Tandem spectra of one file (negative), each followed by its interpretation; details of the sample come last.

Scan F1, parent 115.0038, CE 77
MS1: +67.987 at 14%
71.0139, 100 <C3H3O2-> | 71.0505, 22 | 71.9102, 14 | 97.9317, 14
-> Tentatively Fumaric acid, O=C(O)C=CC(=O)O (C4H4O4, [M-H]-). This scan alone may not settle the call. Confidence 0.62. It comes off at 15.1 min.
Chance of each structure for C4H4O4 [M-H]-: Fumaric acid, O=C(O)C=CC(=O)O 0.62; not listed 0.38

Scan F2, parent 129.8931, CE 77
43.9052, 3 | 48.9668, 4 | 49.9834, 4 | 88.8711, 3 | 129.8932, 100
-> Likely inorganic or metal-containing ion. Confidence 0.65. It comes off at 7.4 min.

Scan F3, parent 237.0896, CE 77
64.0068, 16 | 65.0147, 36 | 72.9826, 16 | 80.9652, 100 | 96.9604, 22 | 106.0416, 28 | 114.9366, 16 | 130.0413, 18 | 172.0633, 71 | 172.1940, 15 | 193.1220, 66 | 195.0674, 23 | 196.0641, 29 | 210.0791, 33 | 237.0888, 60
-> Mass differences fit HCN to 210.0791. The spectrum may be mixed. It comes off at 1.6 min.

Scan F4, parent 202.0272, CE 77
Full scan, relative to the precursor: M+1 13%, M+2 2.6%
59.0141, 100 <C2H3O2-> | 70.1619, 30 | 101.4433, 39 | 103.1499, 33 | 158.0383, 60 <C7H9ClNO-> | 202.0281, 71 <C8H9ClNO3- (precursor)>
-> Best ion formula, uncertain: C8H9ClNO3-. Another ion of the same compound would help confirm this. Confidence 0.66. It comes off at 1.9 min.

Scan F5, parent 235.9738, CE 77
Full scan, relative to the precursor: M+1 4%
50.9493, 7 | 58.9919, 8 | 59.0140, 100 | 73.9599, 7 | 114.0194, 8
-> No confident match or formula. It comes off at 8.3 min.

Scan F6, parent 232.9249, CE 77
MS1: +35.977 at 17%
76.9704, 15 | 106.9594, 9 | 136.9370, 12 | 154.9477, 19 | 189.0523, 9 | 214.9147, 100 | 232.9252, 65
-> Likely inorganic or metal-containing ion. Confidence 0.80. It comes off at 18.3 min.

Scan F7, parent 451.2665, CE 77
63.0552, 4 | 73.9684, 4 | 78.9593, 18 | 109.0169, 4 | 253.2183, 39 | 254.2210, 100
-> Composition C21H41NO7P-; not identified further. What was isolated is the M+1 isotope of that ion. It comes off at 0.9 min.

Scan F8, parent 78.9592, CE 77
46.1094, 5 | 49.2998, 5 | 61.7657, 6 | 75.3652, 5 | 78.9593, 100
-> Composition O3P-; not identified further. Possibly formed in the source. It comes off at 14.5 min.

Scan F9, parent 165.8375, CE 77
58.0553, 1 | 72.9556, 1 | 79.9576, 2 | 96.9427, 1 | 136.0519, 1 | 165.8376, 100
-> Likely inorganic or metal-containing ion. Confidence 0.65. It comes off at 7.5 min.

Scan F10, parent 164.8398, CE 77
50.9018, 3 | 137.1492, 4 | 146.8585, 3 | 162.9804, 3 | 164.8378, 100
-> Likely inorganic or metal-containing ion. Confidence 0.65. The spectrum may be mixed. It comes off at 7.9 min.

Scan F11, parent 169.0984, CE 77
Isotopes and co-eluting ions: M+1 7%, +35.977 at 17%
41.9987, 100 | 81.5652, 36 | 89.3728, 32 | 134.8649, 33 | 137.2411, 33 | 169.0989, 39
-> Best ion formula, uncertain: C8H13N2O2-. This scan alone may not settle the call. It comes off at 1.1 min.

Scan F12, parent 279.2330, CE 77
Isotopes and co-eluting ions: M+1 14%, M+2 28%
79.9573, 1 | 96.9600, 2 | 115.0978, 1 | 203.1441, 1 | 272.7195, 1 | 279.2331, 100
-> Best ion formula, uncertain: C18H31O2-. It comes off at 0.7 min.

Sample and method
Source: Escherichia coli
MS platform: Thermo Orbitrap Exploris 240
Time: 2 h
Material: bacterial cell pellet
Dose: 4x MIC
Strain: clinical isolate
Data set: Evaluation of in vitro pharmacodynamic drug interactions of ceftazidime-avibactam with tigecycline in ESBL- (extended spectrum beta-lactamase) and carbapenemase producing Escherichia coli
